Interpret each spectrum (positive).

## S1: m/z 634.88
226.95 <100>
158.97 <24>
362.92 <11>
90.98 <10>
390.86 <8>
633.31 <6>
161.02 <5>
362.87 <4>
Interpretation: Reads as inorganic or metal-containing ion. A better scan would help confirm this. It comes off at 9.6 min.

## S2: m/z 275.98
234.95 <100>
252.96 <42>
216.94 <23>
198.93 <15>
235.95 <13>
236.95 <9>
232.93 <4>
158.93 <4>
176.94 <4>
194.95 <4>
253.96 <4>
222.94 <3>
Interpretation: Reads as inorganic or metal-containing ion. A better scan would help confirm this. It comes off at 3.9 min.

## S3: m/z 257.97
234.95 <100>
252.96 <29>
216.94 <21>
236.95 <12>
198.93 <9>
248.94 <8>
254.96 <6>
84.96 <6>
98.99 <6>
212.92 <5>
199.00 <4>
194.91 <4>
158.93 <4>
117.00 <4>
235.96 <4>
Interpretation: Reads as inorganic or metal-containing ion. A better scan would help confirm this. It comes off at 3.8 min.

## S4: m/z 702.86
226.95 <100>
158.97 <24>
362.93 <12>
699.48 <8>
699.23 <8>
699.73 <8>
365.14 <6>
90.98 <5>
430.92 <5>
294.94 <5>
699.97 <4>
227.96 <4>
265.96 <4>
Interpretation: Probably not a sample metabolite as such: salt cluster ion, C7H14O21P2Na9+. A better scan would help confirm this. It comes off at 10.8 min.

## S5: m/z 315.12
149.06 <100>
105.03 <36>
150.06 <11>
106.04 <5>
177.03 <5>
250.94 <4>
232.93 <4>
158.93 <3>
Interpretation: Best ion formula, uncertain: C18H19O5+. This ion alone may not settle the call. It comes off at 4.6 min.

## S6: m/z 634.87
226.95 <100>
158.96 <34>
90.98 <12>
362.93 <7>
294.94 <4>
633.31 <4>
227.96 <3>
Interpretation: Reads as inorganic or metal-containing ion. A better scan would help confirm this. It comes off at 10.8 min.

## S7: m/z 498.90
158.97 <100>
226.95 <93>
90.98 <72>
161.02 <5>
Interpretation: Probably not a sample metabolite as such: salt cluster ion, C7H3O10F6Na6+. A better scan would help confirm this. It comes off at 11.6 min.

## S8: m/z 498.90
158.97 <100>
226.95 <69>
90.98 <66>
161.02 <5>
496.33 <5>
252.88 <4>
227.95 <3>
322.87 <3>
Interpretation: Probably not a sample metabolite as such: salt cluster ion, C7H3O10F6Na6+. A better scan would help confirm this. It comes off at 10.5 min.

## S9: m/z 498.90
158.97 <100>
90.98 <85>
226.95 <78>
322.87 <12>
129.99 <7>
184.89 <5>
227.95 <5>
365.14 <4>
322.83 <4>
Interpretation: Probably not a sample metabolite as such: salt cluster ion, C7H3O10F6Na6+. A better scan would help confirm this. It comes off at 10.0 min.

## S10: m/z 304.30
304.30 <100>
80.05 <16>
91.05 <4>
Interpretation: [M]+ of C21H38N; probably Cetylpyridinium, CCCCCCCCCCCCCCCC[n+]1ccccc1 or a near isomer. Class: Pyridines and derivatives. A better scan would help confirm this. It comes off at 12.1 min.
Structure candidates for C21H38N [M]+, most likely first: Cetylpyridinium, CCCCCCCCCCCCCCCC[n+]1ccccc1 0.84; not listed 0.16

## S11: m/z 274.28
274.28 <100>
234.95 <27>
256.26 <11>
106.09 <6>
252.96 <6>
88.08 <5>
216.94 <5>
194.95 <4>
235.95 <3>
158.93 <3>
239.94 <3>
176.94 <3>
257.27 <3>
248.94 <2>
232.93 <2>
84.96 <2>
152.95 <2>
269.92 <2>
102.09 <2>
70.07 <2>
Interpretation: Ion formula C16H36NO2+; adduct and structure open. A better scan would help confirm this. It comes off at 5.2 min.

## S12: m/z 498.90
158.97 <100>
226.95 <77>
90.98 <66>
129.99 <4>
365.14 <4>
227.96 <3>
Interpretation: Probably not a sample metabolite as such: salt cluster ion, C7H3O10F6Na6+. A better scan would help confirm this. It comes off at 11.1 min.

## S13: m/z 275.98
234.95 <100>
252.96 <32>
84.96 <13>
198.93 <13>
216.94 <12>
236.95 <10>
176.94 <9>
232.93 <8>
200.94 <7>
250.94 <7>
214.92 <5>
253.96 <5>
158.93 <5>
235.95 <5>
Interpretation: Reads as inorganic or metal-containing ion. A better scan would help confirm this. It comes off at 5.0 min.

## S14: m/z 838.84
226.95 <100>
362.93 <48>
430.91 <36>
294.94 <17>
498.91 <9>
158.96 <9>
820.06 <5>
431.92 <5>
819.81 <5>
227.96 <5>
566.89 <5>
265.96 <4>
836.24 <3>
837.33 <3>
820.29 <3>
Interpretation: Probably not a sample metabolite as such: salt cluster ion, C9H8O17F12P2Na7+. A better scan would help confirm this. It comes off at 11.7 min.

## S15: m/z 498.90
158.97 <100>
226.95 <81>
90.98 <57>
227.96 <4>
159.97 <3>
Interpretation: Probably not a sample metabolite as such: salt cluster ion, C7H3O10F6Na6+. A better scan would help confirm this. It comes off at 12.2 min.

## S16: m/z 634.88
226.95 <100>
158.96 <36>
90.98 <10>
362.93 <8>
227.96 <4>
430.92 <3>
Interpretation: Reads as inorganic or metal-containing ion. A better scan would help confirm this. It comes off at 12.2 min.

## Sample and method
Acquired on: maXis
Study design: Human fecal metabolomics study related to diabetes, with MZmine processed outputs.
Run type: blank
Method: maXis instrument, LC-MS
Project: SEED Grants B0016 - - Fecal MZmine Outputs ONLY
Tags: diabetes, human, fecal
